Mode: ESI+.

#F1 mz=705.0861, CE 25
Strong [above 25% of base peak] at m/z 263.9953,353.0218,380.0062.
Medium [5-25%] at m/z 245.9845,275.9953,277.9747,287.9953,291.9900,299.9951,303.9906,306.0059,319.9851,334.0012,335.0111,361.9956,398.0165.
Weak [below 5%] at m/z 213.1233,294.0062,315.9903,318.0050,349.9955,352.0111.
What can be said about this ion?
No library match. Candidate ion formulas, none certain: C20H25N4O24+ (score 0.10, explains 100%).

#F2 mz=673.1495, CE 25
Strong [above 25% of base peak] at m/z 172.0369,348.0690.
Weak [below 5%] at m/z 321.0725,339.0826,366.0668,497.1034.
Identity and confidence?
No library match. Candidate ion formulas, none certain: C28H30N2NaO16+ (score 0.15, explains 96%).

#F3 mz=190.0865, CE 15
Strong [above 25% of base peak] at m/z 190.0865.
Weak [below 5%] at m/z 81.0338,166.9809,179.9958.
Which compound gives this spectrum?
Ion formula probably C11H12NO2+.

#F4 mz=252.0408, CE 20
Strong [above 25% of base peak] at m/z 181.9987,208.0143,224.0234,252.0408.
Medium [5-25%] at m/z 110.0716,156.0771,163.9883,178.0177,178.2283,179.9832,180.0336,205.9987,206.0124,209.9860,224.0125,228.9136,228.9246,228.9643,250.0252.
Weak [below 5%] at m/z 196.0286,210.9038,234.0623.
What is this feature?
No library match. Formula: undetermined. Precursor loses C2H6O to 205.9987.

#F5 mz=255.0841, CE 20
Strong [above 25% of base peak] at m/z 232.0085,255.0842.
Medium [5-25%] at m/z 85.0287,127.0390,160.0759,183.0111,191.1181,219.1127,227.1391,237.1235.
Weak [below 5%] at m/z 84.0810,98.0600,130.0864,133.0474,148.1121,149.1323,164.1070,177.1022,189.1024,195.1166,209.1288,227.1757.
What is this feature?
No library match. Formula: undetermined. Fragments with one fitting formula: 127.0390 C6H7O3+, 85.0287 C4H5O2+, 84.0810 C5H10N+. Possible markers: 84.0810 (lysine or pipecolate immonium).

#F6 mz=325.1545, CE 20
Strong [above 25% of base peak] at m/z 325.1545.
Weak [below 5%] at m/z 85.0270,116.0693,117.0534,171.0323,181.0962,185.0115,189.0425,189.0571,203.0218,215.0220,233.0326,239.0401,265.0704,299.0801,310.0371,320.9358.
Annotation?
Ion formula probably C19H21N2O3+. This ion alone may not settle the call.

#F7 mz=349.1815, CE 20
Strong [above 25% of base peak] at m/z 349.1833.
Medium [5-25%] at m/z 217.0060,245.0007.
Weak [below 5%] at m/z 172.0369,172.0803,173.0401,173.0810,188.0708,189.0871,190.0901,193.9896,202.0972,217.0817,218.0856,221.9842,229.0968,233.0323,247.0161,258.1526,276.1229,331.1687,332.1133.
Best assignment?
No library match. Formula: undetermined.

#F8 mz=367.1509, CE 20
Strong [above 25% of base peak] at m/z 213.1239 [C10H17N2O3+ (C7H6O4 lost)],229.0977 [C13H13N2O2+ (C4H10O5 lost)],276.1239 [C15H18NO4+ (C2H5NO3 lost)],332.1136 [C17H18NO6+ (H2O + NH3 lost)],349.1400 [C17H21N2O6+ (H2O lost)].
Medium [5-25%] at m/z 144.0812 [C10H10N+],155.0820 [C7H11N2O2+],188.0710 [C11H10NO2+ (C6H13NO5 lost)],191.0818 [C10H11N2O2+ (C7H12O5 lost)],202.0865 [C12H12NO2+ (C5H11NO5 lost)],235.1113,247.1084 [C13H15N2O3+ (C4H8O4 lost)],258.1136 [C15H16NO3+ (C2H7NO4 lost)],270.1455,271.1083 [C15H15N2O3+ (C2H8O4 lost)],303.1342 [C16H19N2O4+ (CH2O2 + H2O lost)],313.1198,314.1030 [C17H16NO5+ (2 H2O + NH3 lost)],331.1298 [C17H19N2O5+ (2 H2O lost)],367.1519 [precursor].
Weak [below 5%] at m/z 218.0668 [C8H12NO6+ (C9H11NO lost)],296.0925 [C17H14NO4+ (H9NO3 lost)].
Which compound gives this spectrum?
Likely 1-beta-D-Glucopyranosyl-L-tryptophan, NC(Cc1cn(C2OC(CO)C(O)C(O)C2O)c2ccccc12)C(=O)O or a close isomer (C17H22N2O7, [M+H]+). Confidence 0.81.
Structure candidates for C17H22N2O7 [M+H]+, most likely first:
  0.30 Tryptophan 2-C-mannoside, NC(Cc1c(C2OC(CO)C(O)C(O)C2O)[nH]c2ccccc12)C(=O)O
  0.22 1-beta-D-Glucopyranosyl-L-tryptophan, NC(Cc1cn(C2OC(CO)C(O)C(O)C2O)c2ccccc12)C(=O)O
  0.03 O=C(O)C1Cc2c([nH]c3ccccc23)C(C(O)C(O)C(O)C(O)CO)N1
  0.45 not listed

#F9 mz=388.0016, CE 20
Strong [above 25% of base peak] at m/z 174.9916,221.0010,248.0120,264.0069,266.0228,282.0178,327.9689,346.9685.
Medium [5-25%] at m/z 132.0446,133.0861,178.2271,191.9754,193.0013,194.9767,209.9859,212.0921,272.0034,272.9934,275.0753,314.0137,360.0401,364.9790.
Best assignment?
Probably not a sample metabolite as such: iron adduct ion, FeC18H10N3O4+. This scan alone may not settle the call. Confidence 0.76.

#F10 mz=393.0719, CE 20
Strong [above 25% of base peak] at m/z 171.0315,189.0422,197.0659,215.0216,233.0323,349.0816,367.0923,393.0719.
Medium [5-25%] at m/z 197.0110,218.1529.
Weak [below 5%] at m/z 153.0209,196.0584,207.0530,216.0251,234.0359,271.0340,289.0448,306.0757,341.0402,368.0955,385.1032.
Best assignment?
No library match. Candidate ion formulas, none certain: C20H13N2O7+ (score 0.40, explains 73%); C12H17N4O9S+ (score 0.21, explains 82%). Precursor loses CO2 to 349.0816.

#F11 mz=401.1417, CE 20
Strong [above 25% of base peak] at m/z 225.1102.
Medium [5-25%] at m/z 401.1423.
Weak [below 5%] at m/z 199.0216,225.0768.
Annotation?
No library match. Formula: undetermined. Precursor loses C6H8O6 to 225.1102.

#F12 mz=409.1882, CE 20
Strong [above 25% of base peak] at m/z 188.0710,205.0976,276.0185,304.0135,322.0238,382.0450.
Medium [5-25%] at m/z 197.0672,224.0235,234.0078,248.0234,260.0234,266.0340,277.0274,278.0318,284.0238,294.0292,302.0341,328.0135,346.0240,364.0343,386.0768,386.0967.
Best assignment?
Ion formula C22H25N4O4+; adduct and structure open. This scan alone may not settle the call. Some main peaks are unassigned, so the spectrum may be mixed.

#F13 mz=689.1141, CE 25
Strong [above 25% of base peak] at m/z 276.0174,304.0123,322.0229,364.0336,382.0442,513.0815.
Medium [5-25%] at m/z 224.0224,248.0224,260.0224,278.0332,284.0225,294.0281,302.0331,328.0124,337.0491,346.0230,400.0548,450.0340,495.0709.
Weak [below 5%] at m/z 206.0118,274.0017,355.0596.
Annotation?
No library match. Candidate ion formulas, none certain: C26H29N2O18S+ (score 0.77, explains 100%). If C26H29N2O18S+: fragments: 513.0815 C20H21N2O12S+, 495.0709 C20H19N2O11S+, 450.0340 C15H16NO13S+, 400.0548 C12H18NO12S+, 382.0442 C12H16NO11S+, 364.0336 C12H14NO10S+, 346.0230 C12H12NO9S+, 328.0124 C12H10NO8S+, 322.0229 C10H12NO9S+, 304.0123 C10H10NO8S+, 302.0331 C11H12NO7S+, 294.0281 C9H12NO8S+, 284.0225 C11H10NO6S+, 278.0332 C9H12NO7S+, 276.0174 C9H10NO7S+, 274.0017 C9H8NO7S+, 260.0224 C9H10NO6S+, 248.0224 C8H10NO6S+, 224.0224 C6H10NO6S+, 206.0118 C6H8NO5S+. Precursor loses C6H8O6 to 513.0815.

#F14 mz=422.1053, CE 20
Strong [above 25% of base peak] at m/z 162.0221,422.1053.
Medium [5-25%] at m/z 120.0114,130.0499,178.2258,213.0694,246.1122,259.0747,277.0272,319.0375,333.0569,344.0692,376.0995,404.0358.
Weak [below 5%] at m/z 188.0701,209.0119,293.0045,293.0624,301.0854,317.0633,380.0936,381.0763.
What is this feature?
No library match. Formula: undetermined. Precursor loses CH2O2 to 376.0995. Fragments with one fitting formula: 130.0499 C5H8NO3+.

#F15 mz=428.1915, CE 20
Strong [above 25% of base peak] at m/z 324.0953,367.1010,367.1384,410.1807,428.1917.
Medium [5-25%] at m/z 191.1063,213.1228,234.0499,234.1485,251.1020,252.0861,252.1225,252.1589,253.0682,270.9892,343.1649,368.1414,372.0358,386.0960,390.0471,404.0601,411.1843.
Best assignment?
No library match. Formula: undetermined. Precursor loses H2O to 410.1807, C6H8O6 to 252.1589.

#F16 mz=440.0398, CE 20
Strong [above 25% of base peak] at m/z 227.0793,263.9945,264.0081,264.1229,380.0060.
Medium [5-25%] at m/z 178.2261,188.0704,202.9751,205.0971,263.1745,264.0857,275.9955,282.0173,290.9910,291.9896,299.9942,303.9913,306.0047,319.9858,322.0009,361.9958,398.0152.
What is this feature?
Probably not a sample metabolite as such: iron adduct ion, FeC17H20O10+. This scan alone may not settle the call. Confidence 0.75.

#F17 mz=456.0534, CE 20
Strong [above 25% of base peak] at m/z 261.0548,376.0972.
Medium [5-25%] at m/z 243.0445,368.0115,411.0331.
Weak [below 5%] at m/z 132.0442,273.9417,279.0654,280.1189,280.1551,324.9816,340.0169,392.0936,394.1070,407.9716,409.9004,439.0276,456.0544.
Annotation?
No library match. Candidate ion formulas, none certain: C17H18N3O8S2+ (score 0.83, explains 69%). The first would be C17H17N3O8S2 as [M+H]+. If C17H18N3O8S2+: peaks explained: 411.0331 C16H15N2O7S2+, 376.0972 C17H18N3O5S+, 340.0169 C10H14NO8S2+, 280.1189 C14H18NO5+, 261.0548 C9H13N2O5S+. Precursor loses SO3 to 376.0972.

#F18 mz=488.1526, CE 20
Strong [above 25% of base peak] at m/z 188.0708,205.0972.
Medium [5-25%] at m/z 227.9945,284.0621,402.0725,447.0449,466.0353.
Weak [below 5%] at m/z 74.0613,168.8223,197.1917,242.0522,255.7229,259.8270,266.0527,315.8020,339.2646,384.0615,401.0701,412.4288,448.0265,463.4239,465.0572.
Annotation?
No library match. Candidate ion formulas, none certain: C20H30N3O7S2+ (score 0.18, explains 46%).

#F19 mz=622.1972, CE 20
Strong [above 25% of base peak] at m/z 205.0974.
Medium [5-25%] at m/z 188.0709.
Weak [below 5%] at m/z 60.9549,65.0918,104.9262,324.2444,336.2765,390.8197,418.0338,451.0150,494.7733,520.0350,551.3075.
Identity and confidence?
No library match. Formula: undetermined.

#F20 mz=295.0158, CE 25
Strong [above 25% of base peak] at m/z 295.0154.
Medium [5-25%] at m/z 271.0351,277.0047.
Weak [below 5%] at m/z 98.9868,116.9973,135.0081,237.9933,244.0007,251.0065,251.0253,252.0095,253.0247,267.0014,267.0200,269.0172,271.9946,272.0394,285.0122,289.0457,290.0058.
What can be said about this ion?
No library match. Formula: undetermined. Precursor loses H2O to 277.0047, CO to 267.0200, CO2 to 251.0253.

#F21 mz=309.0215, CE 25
Strong [above 25% of base peak] at m/z 184.0067 [C7H6NO3S+ (C2H7NO3S lost)],291.0109 [C9H11N2O5S2+ (H2O lost)].
Medium [5-25%] at m/z 132.0449 [C8H6NO+ (CH7NO5S2 lost)],133.0480,136.0621,193.9903,202.0173 [C7H8NO4S+ (C2H5NO2S lost)],217.0063.
Weak [below 5%] at m/z 137.0653,205.9906,209.0381,247.0172,267.9898,268.9976,273.0004 [C9H9N2O4S2+ (2 H2O lost)].
Identity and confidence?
Ion formula probably C9H13N2O6S2+. Confidence 0.64.
Structure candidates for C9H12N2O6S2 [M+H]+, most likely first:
  0.11 NS(=O)(=O)c1ccc(C(=O)NCCS(=O)(=O)O)cc1 (in silico)
  0.89 not listed

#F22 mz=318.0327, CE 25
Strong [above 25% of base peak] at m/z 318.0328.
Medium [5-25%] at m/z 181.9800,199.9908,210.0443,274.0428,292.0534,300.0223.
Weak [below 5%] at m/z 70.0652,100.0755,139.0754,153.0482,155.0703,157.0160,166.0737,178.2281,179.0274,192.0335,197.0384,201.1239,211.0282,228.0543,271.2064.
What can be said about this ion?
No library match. Formula: undetermined. Precursor loses H2O to 300.0223, CO2 to 274.0428. Fragments with one fitting formula: 100.0755 C5H10NO+, 70.0652 C4H8N+.

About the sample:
Species named by the depositors: Homo sapiens
Dataset: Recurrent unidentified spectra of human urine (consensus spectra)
